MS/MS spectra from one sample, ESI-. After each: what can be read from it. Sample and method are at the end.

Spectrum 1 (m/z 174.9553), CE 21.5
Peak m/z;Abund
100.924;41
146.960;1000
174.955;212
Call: Likely inorganic or metal-containing ion. Estimated probability 0.80. Retention 9.3 min.

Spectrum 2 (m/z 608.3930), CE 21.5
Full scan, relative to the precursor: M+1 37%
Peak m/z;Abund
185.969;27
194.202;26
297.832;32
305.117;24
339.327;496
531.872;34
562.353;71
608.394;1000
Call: Best ion formula, uncertain: C30H59NO9P-. This scan alone may not settle the call. Estimated probability 0.76. Retention 9.3 min.
Peak assignments: 339.327 C22H43O2-; 608.394 C30H59NO9P- precursor

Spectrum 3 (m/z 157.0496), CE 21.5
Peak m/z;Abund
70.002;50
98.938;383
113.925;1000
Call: Likely inorganic or metal-containing ion. Estimated probability 0.80. The spectrum may be mixed. Retention 9.3 min.

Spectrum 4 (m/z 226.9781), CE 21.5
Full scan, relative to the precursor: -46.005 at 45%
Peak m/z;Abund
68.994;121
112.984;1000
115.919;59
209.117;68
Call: Likely inorganic or metal-containing ion. This scan alone may not settle the call. Estimated probability 0.78. Retention 9.3 min.

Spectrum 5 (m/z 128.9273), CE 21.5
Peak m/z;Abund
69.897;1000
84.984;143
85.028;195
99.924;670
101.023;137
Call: Likely inorganic or metal-containing ion. Estimated probability 0.80. The spectrum may be mixed. Retention 9.3 min.

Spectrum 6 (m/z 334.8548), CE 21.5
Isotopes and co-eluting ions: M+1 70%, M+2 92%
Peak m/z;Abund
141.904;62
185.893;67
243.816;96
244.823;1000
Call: Likely inorganic or metal-containing ion. Estimated probability 0.80. Retention 9.3 min.

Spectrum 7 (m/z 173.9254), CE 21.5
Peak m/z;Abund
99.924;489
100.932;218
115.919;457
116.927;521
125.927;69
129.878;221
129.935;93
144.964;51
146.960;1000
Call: Likely inorganic or metal-containing ion. Estimated probability 0.80. Retention 9.3 min.

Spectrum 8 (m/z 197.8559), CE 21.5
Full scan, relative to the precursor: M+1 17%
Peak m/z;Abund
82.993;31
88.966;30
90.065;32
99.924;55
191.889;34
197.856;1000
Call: Likely inorganic or metal-containing ion. Estimated probability 0.65. Retention 9.3 min.

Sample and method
Organism: Solanum lycopersicum
MS platform: Thermo Q Exactive Plus Orbitrap
Treatment: hypoxia (48 h waterlogging)
Material: roots
Method: C30 reversed phase, negative mode
Strain: Moneymaker
Extract: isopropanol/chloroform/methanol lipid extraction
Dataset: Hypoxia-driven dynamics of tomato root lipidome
